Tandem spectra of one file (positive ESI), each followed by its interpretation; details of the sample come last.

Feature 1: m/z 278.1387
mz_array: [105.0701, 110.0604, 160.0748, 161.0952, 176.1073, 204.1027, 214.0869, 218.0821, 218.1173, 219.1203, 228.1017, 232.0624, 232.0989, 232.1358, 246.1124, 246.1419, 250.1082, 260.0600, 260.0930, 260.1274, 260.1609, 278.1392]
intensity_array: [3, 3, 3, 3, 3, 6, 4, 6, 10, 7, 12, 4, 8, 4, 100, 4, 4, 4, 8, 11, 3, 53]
label: [null, null, null, null, null, "C12H14NO2+ (loss of C3H6O2)", "C13H12NO2+ (loss of C2H8O2)", "C12H12NO3+ (loss of C3H8O)", "C13H16NO2+ (loss of C2H4O2)", null, "C14H14NO2+ (loss of CH6O2)", null, null, null, "C14H16NO3+ (loss of CH4O)", null, null, null, null, null, null, "C15H20NO4+ precursor"]
Call: C15H20NO4+; most likely C15H19NO4 as [M+H]+. No structure assigned. RT 165 s.

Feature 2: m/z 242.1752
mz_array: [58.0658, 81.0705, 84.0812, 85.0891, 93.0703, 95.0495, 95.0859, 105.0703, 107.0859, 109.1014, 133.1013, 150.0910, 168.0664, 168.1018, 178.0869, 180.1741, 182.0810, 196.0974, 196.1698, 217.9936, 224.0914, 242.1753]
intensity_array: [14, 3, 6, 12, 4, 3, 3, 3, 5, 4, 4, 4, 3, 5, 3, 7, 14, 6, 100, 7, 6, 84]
label: ["C3H8N+", null, "C5H10N+", null, "C7H9+", null, null, null, "C8H11+", null, null, null, null, "C9H14NO2+ (loss of C4H10O)", null, null, null, null, "C12H22NO+ (loss of CH2O2)", null, null, "C13H24NO3+ precursor"]
Call: C13H24NO3+; most likely C13H23NO3 as [M+H]+. No structure assigned. RT 150 s.

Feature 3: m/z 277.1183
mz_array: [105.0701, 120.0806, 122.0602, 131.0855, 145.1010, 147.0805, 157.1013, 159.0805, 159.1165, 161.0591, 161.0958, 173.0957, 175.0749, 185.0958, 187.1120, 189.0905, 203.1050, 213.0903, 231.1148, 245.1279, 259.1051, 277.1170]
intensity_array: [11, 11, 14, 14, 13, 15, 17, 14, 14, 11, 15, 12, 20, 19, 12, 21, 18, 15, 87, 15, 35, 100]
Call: By mass alone: 159.0805 C11H11O+, 157.1013 C12H13+, 147.0805 C10H11O+, 131.0855 C10H11+, 122.0602 C7H8NO+, 105.0701 C8H9+. RT 163 s.

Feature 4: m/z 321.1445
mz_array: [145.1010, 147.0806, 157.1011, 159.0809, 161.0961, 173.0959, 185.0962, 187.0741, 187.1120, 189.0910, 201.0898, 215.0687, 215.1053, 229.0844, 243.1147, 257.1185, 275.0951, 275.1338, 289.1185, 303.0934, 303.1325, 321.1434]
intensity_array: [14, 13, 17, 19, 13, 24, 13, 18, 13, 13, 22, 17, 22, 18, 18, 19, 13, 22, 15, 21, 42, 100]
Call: Neutral losses: CH4O to 289.1185. By mass alone: 147.0806 C10H11O+. RT 156 s.

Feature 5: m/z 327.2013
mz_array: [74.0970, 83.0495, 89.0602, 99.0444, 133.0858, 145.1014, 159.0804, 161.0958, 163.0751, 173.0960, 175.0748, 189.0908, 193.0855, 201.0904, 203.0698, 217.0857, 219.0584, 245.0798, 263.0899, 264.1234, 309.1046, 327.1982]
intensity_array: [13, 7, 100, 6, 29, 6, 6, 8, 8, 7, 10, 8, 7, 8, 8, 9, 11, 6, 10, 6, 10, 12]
label: [null, "C5H7O+", "C4H9O2+", "C5H7O2+", "C6H13O3+", "C11H13+", "C11H11O+", "C11H13O+", "C10H11O2+", "C12H13O+", null, null, null, null, null, null, null, null, null, null, null, null]
Call: Tentatively heptaethylene glycol, OCCOCCOCCOCCOCCOCCOCCO (C14H30O8, [M+H]+). Class: Organooxygen compounds. RT 153 s.
Chance of each structure for C14H30O8 [M+H]+: heptaethylene glycol, OCCOCCOCCOCCOCCOCCOCCO (0.61) | other (0.39)

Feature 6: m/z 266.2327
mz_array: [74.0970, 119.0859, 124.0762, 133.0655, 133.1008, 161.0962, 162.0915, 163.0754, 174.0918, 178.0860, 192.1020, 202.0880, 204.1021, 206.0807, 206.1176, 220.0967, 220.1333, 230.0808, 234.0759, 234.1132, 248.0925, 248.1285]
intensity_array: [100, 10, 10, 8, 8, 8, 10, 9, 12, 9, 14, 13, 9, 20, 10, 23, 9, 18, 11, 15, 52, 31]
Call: Tentative composition C13H32NO4+. This spectrum alone may not be enough to confirm it. RT 159 s.

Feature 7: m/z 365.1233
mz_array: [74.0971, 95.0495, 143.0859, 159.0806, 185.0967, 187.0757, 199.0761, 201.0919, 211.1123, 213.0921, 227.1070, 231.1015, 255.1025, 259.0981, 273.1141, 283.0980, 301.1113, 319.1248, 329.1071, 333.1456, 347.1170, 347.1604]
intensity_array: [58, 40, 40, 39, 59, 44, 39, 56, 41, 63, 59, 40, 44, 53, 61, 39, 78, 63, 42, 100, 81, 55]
label: [null, "C6H7O+", "C11H11+", "C11H11O+", "C13H13O+", "C12H11O2+", "C13H11O2+", "C13H13O2+", "C15H15O+", "C14H13O2+", "C15H15O2+", "C14H15O3+", "C16H15O3+", "C15H15O4+", null, "C17H15O4+ (loss of CH6O4)", null, null, null, null, null, null]
Call: C18H21O8+; most likely C18H20O8 as [M+H]+. No structure assigned. RT 152 s.
Chance of each structure for C18H20O8 [M+H]+: CC(O)C1OC(=O)C=C2C3(C)C4OC4C(O)C4(C)C(=O)OC(C43)C3OC213 (0.10) | other (0.90)

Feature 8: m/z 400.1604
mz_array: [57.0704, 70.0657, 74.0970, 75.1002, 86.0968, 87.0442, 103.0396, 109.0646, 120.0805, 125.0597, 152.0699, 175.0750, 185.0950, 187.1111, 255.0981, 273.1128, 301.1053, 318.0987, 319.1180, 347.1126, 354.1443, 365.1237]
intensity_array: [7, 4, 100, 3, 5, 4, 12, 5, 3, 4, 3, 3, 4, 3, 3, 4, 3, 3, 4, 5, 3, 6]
label: ["C4H9+", null, "C4H12N+", null, "C5H12N+", null, "C4H7O3+", "C7H9O+", null, null, null, null, null, null, null, null, null, null, "C17H19O6+ (loss of CH7NO3)", "C18H19O7+ (loss of 2 H2O + NH3)", null, "C18H21O8+ (loss of H2O + NH3)"]
Call: Tentative composition C18H26NO9+. RT 164 s.

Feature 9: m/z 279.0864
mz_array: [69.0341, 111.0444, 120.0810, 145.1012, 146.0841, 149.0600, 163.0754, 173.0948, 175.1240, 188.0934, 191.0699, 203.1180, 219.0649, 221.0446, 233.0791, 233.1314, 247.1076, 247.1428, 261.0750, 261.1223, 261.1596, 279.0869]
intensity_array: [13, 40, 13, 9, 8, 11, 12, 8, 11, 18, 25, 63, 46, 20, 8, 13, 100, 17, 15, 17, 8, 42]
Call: Neutral losses: C2H4O2 to 219.0649. By mass alone: 145.1012 C11H13+, 120.0810 C8H10N+, 111.0444 C6H7O2+, 69.0341 C4H5O+. RT 151 s.

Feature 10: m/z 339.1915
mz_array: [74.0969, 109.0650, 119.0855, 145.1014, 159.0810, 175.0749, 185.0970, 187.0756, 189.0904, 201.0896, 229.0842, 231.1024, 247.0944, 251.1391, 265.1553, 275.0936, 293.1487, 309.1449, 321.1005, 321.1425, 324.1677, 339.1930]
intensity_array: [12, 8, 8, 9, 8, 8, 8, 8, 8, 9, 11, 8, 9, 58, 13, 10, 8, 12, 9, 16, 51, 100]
label: ["C4H12N+", "C7H9O+", "C9H11+", "C11H13+", "C11H11O+", "C11H11O2+", "C13H13O+", null, null, null, null, "C14H15O3+", null, "C13H19N2O3+ (loss of C4H8O2)", "C14H21N2O3+ (loss of C3H6O2)", null, null, "C15H21N2O5+ (loss of C2H6)", null, null, null, "C17H27N2O5+ precursor"]
Call: Tentative composition C17H27N2O5+. A better scan would help confirm this. RT 165 s.

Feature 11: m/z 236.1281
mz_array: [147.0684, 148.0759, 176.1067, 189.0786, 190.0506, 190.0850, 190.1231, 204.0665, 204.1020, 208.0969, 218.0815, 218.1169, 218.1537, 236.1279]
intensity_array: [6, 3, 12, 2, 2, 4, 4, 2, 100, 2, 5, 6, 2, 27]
label: [null, null, "C11H14NO+ (loss of C2H4O2)", null, null, null, null, null, "C12H14NO2+ (loss of CH4O)", null, null, null, null, "C13H18NO3+ precursor"]
Call: C13H18NO3+; most likely C13H17NO3 as [M+H]+. No structure assigned. RT 162 s.

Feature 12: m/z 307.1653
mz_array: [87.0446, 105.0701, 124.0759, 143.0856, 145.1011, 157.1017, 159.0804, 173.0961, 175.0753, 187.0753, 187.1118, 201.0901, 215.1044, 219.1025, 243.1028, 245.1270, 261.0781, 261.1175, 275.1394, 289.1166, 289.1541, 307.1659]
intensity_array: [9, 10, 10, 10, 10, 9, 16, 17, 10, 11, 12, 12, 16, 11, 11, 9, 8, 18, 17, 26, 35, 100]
label: ["C4H7O2+", "C8H9+", "C7H10NO+", "C11H11+", "C11H13+", "C12H13+", "C11H11O+", "C12H13O+", "C11H11O2+", "C12H11O2+", "C13H15O+", null, null, "C13H15O3+ (loss of C3H8N2O)", "C15H15O3+ (loss of CH8N2O)", null, null, null, "C15H19N2O3+ (loss of CH4O)", null, null, "C16H23N2O4+ precursor"]
Call: Composition C16H23N2O4+; not identified further. A better scan would help confirm this. RT 161 s.

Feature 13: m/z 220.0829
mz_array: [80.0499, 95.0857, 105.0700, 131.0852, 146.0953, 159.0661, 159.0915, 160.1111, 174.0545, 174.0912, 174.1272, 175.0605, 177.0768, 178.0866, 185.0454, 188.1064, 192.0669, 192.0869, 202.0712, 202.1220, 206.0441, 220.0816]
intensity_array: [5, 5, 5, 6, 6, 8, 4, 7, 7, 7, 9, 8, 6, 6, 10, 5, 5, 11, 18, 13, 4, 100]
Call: Neutral losses: H2O + NH3 to 185.0454, HNCO to 177.0768. By mass alone: 159.0661 C7H11O4+, 80.0499 C5H6N+. RT 155 s.

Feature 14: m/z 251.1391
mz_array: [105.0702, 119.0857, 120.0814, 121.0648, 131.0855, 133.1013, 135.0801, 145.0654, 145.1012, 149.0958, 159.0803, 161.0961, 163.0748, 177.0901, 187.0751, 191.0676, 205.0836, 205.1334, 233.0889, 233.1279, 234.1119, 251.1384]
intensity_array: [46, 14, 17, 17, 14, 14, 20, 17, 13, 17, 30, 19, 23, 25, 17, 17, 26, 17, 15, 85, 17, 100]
label: ["C8H9+", "C9H11+", "C8H10N+", "C8H9O+", "C10H11+", "C10H13+", "C9H11O+", "C10H9O+", "C11H13+", "C10H13O+", "C11H11O+ (loss of C2H8N2O2)", "C11H13O+ (loss of C2H6N2O2)", null, null, "C12H11O2+ (loss of CH8N2O)", null, null, "C12H17N2O+ (loss of CH2O2)", null, null, null, "C13H19N2O3+ precursor"]
Call: C13H19N2O3+; most likely C13H18N2O3 as [M+H]+. No structure assigned. RT 153 s.
Chance of each structure for C13H18N2O3 [M+H]+: Heptabarb, CCC1(C2=CCCCCC2)C(=O)NC(=O)NC1=O (0.13) | 4-amino-5-oxo-5-(2-phenylethylamino)pentanoic acid, NC(CCC(=O)O)C(=O)NCCc1ccccc1 (in silico) (0.05) | 5-amino-5-oxo-2-(2-phenylethylamino)pentanoic acid, NC(=O)CCC(NCCc1ccccc1)C(=O)O (0.04) | other (0.78)

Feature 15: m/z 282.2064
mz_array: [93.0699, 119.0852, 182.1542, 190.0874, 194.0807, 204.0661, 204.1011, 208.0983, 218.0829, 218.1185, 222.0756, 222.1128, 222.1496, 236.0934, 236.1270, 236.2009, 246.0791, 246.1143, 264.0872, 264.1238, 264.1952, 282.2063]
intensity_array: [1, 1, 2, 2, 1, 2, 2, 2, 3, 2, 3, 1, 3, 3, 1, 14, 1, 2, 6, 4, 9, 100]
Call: Composition C16H28NO3+; not identified further. RT 159 s.

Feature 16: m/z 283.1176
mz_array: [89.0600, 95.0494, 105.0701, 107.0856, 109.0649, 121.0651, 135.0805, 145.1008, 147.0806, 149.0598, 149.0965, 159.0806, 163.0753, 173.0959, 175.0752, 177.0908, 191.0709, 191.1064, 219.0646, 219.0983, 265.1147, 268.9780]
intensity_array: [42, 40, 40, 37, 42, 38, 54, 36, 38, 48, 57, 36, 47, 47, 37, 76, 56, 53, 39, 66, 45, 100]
label: ["C4H9O2+", "C6H7O+", "C8H9+", "C8H11+", "C7H9O+", "C8H9O+", "C9H11O+", "C11H13+", "C10H11O+", "C9H9O2+", "C10H13O+", "C11H11O+", "C10H11O2+", "C12H13O+", "C11H11O2+", "C11H13O2+", "C11H11O3+ (loss of C3H8O3)", "C12H15O2+ (loss of C2H4O4)", null, null, null, null]
Call: C14H19O6+; most likely C14H18O6 as [M+H]+. No structure assigned. RT 156 s.

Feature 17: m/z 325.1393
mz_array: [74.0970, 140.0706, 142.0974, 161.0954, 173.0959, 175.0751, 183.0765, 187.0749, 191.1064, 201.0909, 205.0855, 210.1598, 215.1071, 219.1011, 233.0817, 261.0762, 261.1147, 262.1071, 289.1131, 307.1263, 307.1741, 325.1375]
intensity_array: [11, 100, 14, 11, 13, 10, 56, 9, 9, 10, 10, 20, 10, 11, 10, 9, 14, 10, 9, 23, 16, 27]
label: ["C4H12N+", "C7H10NO2+", null, null, "C12H13O+", "C11H11O2+", "C8H11N2O3+", "C12H11O2+", "C12H15O2+", "C13H13O2+", "C12H13O3+", null, "C14H15O2+", null, "C13H13O4+ (loss of C2H8N2O2)", "C14H13O5+ (loss of CH8N2O)", null, "C14H16NO4+ (loss of CH5NO2)", null, null, null, "C15H21N2O6+ precursor"]
Call: C15H21N2O6+; most likely C15H20N2O6 as [M+H]+. No structure assigned. A better scan would help confirm this. RT 153 s.

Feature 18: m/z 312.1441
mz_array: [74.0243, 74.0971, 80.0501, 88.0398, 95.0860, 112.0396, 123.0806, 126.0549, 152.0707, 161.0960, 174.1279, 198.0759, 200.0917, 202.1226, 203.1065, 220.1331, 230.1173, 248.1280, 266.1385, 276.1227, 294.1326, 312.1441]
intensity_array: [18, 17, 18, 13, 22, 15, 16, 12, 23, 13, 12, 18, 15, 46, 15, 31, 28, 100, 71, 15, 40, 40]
label: ["C2H4NO2+", "C4H12N+", "C5H6N+", "C3H6NO2+", "C7H11+", "C5H6NO2+", "C8H11O+", "C6H8NO2+", "C8H10NO2+", "C11H13O+", "C12H16N+", "C9H12NO4+", "C9H14NO4+", "C13H16NO+", "C13H15O2+", "C13H18NO2+ (loss of C2H4O4)", "C14H16NO2+ (loss of CH6O4)", "C14H18NO3+ (loss of CH2O2 + H2O)", "C14H20NO4+ (loss of CH2O2)", null, null, "C15H22NO6+ precursor"]
Call: Likely Domoic acid, CC(=CC=CC(C)C(=O)O)C1CNC(C(=O)O)C1CC(=O)O (C15H21NO6, [M+H]+). RT 162 s.
Chance of each structure for C15H21NO6 [M+H]+: Domoic acid, CC(=CC=CC(C)C(=O)O)C1CNC(C(=O)O)C1CC(=O)O (0.76) | other (0.24)

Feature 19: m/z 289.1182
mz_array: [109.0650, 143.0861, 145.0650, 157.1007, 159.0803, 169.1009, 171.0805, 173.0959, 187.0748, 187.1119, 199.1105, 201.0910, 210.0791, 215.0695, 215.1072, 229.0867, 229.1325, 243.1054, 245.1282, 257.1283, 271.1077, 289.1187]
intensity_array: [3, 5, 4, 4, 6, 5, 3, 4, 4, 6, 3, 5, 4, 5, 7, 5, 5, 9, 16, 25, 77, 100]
label: ["C7H9O+", "C11H11+", "C10H9O+", "C12H13+", "C11H11O+", "C13H13+", "C12H11O+", "C12H13O+", null, "C13H15O+", null, "C13H13O2+ (loss of C2H4N2O2)", null, null, "C14H15O2+ (loss of CH2N2O2)", "C14H13O3+ (loss of CH4N2O)", null, null, "C14H17N2O2+ (loss of CO2)", null, "C15H15N2O3+ (loss of H2O)", "C15H17N2O4+ precursor"]
Call: C15H17N2O4+; most likely C15H16N2O4 as [M+H]+. No structure assigned. RT 149 s.

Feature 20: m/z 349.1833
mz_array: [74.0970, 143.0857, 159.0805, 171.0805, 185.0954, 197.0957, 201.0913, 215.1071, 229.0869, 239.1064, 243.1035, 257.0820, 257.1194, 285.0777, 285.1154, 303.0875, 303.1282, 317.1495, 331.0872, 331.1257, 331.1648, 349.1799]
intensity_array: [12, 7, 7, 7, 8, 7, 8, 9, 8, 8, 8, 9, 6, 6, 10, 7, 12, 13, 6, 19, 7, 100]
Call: By mass alone: 171.0805 C12H11O+, 159.0805 C11H11O+, 143.0857 C11H11+, 74.0970 C4H12N+. RT 154 s.

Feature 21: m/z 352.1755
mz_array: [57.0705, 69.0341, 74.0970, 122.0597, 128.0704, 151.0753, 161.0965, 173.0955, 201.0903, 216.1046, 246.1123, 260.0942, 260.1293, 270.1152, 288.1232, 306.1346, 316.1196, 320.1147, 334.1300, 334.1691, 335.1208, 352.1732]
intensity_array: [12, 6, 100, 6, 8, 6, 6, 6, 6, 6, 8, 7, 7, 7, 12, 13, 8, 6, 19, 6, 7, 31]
label: ["C4H9+", "C4H5O+", "C4H12N+", "C7H8NO+", "C6H10NO2+", "C9H11O2+", "C11H13O+", null, null, null, "C14H16NO3+", null, "C15H18NO3+ (loss of C3H8O3)", null, "C16H18NO4+ (loss of C2H8O2)", "C16H20NO5+ (loss of C2H6O)", null, null, null, null, null, "C18H26NO6+ precursor"]
Call: Tentative composition C18H26NO6+. A better scan would help confirm this. RT 153 s.
Chance of each structure for C18H25NO6 [M+H]+: Retrorsine, CC=C1CC(C)C(O)(CO)C(=O)OCC2=CCN3CCC(OC1=O)C23 (0.08) | Anacrotine, CC=C1CC(C)C(C)(O)C(=O)OCC2=CCN3CC(O)C(OC1=O)C23 (0.06) | Senecionine N-oxide, CC=C1CC(C)C(C)(O)C(=O)OCC2=CC[N+]3([O-])CCC(OC1=O)C23 (0.03) | CCCN1c2cc(OC)c(OC)cc2C(O)=C(CC(=O)OCC)C1O (0.03) | other (0.80)

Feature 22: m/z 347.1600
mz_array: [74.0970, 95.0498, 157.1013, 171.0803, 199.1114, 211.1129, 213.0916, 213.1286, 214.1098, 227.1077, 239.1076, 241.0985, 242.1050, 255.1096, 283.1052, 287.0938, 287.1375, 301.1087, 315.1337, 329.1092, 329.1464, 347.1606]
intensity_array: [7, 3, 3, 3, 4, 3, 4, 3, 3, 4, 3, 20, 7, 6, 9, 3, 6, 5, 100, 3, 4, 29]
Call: C18H23N2O5+; most likely C18H22N2O5 as [M+H]+. No structure assigned. RT 154 s.

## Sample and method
Source given for the study: environmental samples
Mass spectrometer: Q Exactive HF
Preparation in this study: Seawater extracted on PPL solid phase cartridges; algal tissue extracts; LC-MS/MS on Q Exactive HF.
Sample metadata: water position: Mid_water; extract: PPL solid phase extraction; material: seawater dissolved organic matter; setting: kelp forest site 2
Dataset: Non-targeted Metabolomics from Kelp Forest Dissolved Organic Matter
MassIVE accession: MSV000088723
